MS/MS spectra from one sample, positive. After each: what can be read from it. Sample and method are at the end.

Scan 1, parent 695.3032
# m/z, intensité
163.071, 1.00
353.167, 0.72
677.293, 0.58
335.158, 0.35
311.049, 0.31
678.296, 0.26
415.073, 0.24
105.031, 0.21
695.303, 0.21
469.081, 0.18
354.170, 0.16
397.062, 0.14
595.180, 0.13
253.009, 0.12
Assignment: Mass differences fit H2O to 677.293. Formula candidates: C28H47N4O16+ (90% of fragment height). It comes off at 410 s.

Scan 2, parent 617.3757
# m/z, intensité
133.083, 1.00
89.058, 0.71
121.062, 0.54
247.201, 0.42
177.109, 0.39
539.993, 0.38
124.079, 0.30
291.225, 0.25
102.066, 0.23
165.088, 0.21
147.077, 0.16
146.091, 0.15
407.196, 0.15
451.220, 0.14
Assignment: No confident match or formula. It comes off at 413 s.

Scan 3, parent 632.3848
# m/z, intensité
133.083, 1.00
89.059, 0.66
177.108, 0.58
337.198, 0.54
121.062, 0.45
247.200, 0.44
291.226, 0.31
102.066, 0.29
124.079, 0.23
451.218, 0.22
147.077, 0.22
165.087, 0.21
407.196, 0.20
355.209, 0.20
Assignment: Low-mass fragments fit 102.066 C3H8N3O+. It comes off at 414 s.

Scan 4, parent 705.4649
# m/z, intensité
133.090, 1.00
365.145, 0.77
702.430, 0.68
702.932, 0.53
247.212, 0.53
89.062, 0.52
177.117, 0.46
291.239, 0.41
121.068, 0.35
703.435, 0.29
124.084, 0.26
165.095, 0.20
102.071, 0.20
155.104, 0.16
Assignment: No confident match or formula. It comes off at 418 s.

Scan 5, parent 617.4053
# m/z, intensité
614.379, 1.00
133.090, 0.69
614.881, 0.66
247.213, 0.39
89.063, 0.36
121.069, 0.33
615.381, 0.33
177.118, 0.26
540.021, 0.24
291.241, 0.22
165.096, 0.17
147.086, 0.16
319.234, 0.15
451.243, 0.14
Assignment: Unassigned. It comes off at 422 s.

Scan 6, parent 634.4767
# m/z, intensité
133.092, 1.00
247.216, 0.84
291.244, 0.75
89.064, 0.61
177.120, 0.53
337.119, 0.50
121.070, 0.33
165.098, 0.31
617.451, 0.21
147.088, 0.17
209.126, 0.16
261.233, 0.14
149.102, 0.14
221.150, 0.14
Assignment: Mass differences fit NH3 to 617.451. It comes off at 430 s.

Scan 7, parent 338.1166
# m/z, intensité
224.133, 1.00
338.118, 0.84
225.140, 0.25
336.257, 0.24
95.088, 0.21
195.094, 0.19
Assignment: Formula candidates: C16H21FN3S2+ (67% of fragment height). It comes off at 477 s.

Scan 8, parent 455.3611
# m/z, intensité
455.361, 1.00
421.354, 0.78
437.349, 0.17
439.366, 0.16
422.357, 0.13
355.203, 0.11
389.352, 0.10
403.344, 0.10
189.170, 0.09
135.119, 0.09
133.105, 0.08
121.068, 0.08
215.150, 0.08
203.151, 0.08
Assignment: Mass differences fit H2O to 437.349. Formula candidates: C24H47N4O4+ (48% of fragment height). It comes off at 487 s.

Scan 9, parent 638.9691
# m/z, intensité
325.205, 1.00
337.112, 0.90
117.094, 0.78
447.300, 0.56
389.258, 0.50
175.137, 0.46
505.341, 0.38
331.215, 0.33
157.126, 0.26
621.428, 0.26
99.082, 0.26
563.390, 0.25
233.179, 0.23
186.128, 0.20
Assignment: Low-mass fragments fit 99.082 C6H11O+. It comes off at 519 s.

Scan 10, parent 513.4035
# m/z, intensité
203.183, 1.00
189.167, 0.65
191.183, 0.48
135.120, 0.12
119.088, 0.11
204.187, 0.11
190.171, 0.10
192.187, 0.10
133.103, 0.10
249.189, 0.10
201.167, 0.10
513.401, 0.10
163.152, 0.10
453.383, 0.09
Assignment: Low-mass fragments fit 133.103 C10H13+. It comes off at 533 s.

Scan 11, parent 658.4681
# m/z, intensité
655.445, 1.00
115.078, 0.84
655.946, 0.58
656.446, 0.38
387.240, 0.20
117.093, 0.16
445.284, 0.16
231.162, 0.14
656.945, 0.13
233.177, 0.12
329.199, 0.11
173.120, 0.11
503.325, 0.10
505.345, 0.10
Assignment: Low-mass fragments fit 117.093 C6H13O2+. It comes off at 538 s.

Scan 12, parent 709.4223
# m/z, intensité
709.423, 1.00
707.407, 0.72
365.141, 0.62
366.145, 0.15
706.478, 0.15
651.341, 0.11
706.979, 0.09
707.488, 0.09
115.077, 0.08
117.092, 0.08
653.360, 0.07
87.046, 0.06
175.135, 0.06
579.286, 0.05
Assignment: Low-mass fragments fit 117.092 C6H13O2+, 115.077 C6H11O2+, 87.046 C4H7O2+. Formula candidates: C38H61O12+ (75% of fragment height). It comes off at 561 s.

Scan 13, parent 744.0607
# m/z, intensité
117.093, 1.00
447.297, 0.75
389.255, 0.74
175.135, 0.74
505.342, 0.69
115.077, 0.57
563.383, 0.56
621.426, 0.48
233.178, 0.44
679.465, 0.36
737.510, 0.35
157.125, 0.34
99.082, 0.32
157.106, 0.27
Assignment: Low-mass fragments fit 117.093 C6H13O2+, 115.077 C6H11O2+. It comes off at 569 s.

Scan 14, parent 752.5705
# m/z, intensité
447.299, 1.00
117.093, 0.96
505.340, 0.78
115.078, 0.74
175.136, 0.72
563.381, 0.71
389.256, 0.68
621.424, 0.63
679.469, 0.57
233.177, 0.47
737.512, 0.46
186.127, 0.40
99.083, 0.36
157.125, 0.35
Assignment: Best ion formula, uncertain: C42H79N3O6P+. Another ion of the same compound would help confirm this. It comes off at 571 s.

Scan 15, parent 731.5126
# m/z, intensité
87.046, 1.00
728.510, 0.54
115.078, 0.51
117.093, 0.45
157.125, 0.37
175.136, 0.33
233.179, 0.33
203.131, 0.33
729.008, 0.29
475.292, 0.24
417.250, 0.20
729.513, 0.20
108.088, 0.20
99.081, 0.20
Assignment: Low-mass fragments fit 87.046 C4H7O2+. It comes off at 573 s.

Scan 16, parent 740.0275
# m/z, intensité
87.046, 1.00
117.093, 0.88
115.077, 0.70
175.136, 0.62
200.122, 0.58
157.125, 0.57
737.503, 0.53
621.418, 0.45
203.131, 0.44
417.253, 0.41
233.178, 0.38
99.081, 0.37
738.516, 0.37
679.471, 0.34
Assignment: Low-mass fragments fit 87.046 C4H7O2+. It comes off at 574 s.

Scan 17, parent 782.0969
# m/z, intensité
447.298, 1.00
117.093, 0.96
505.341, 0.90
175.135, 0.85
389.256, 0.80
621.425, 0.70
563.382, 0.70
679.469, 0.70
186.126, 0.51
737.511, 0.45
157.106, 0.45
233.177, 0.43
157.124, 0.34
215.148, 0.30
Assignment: Low-mass fragments fit 157.124 C9H17O2+, 117.093 C6H13O2+. It comes off at 579 s.

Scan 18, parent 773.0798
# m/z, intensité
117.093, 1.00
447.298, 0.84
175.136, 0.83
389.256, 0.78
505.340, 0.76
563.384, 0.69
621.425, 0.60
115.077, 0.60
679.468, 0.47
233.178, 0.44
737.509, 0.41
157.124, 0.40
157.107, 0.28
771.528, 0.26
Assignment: Low-mass fragments fit 117.093 C6H13O2+, 115.077 C6H11O2+. It comes off at 581 s.

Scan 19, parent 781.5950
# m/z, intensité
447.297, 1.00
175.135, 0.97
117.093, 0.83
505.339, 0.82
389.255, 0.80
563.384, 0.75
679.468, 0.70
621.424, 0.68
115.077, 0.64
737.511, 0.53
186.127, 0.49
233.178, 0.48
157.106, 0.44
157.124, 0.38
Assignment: Low-mass fragments fit 157.124 C9H17O2+, 117.093 C6H13O2+, 115.077 C6H11O2+. It comes off at 583 s.

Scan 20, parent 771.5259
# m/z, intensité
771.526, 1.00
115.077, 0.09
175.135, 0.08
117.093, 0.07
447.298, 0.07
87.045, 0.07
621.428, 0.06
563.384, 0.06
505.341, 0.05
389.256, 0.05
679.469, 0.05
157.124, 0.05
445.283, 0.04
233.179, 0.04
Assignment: Low-mass fragments fit 157.124 C9H17O2+, 87.045 C4H7O2+. It comes off at 585 s.

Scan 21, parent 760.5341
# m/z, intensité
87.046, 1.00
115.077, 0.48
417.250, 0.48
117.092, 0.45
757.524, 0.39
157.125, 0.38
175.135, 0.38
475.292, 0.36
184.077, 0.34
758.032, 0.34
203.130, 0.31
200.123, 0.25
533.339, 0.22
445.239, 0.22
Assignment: Low-mass fragments fit 115.077 C6H11O2+. It comes off at 587 s.

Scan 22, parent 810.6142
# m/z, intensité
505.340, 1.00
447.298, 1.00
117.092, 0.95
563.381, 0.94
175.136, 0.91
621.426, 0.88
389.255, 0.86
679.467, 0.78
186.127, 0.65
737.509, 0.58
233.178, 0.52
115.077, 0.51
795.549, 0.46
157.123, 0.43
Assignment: Low-mass fragments fit 117.092 C6H13O2+, 115.077 C6H11O2+. It comes off at 595 s.

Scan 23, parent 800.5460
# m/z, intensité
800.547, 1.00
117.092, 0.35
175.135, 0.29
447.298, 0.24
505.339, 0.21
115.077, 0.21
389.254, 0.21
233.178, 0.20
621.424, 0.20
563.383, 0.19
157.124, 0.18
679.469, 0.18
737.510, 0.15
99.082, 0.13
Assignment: Low-mass fragments fit 157.124 C9H17O2+, 117.092 C6H13O2+, 115.077 C6H11O2+, 99.082 C6H11O+. It comes off at 596 s.

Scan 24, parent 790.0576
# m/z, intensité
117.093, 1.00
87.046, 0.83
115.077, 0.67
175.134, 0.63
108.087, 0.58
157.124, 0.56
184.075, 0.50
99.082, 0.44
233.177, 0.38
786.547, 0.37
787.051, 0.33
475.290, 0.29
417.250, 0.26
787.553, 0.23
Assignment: Low-mass fragments fit 157.124 C9H17O2+, 117.093 C6H13O2+, 115.077 C6H11O2+, 87.046 C4H7O2+. It comes off at 597 s.

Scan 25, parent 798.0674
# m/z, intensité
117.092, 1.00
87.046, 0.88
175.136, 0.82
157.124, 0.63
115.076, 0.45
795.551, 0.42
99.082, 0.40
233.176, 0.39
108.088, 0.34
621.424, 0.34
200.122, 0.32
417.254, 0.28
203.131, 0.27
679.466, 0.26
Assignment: Low-mass fragments fit 117.092 C6H13O2+, 99.082 C6H11O+. It comes off at 598 s.

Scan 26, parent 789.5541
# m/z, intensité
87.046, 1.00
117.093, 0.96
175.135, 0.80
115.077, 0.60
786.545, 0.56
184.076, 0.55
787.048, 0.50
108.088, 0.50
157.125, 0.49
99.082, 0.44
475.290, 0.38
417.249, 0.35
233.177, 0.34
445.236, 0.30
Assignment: Low-mass fragments fit 117.093 C6H13O2+, 115.077 C6H11O2+, 99.082 C6H11O+, 87.046 C4H7O2+. It comes off at 598 s.

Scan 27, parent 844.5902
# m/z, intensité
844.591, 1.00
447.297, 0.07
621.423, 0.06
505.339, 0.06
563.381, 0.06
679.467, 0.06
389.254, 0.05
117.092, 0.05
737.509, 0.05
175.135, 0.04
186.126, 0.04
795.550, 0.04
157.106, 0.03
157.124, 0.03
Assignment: Low-mass fragments fit 157.124 C9H17O2+, 117.092 C6H13O2+. It comes off at 604 s.

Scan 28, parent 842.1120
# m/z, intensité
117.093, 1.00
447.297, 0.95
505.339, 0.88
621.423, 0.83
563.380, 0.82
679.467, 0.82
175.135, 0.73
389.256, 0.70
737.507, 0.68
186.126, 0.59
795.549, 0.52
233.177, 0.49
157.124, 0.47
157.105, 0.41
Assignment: Low-mass fragments fit 157.124 C9H17O2+, 117.093 C6H13O2+. It comes off at 605 s.

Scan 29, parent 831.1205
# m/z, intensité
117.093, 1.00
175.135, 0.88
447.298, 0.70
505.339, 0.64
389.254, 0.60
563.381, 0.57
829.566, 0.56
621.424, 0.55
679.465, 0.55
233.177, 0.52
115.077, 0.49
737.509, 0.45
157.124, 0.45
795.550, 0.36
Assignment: Low-mass fragments fit 157.124 C9H17O2+, 117.093 C6H13O2+, 115.077 C6H11O2+. It comes off at 605 s.

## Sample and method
Species: Homo sapiens
Instrument: maXis
Preparation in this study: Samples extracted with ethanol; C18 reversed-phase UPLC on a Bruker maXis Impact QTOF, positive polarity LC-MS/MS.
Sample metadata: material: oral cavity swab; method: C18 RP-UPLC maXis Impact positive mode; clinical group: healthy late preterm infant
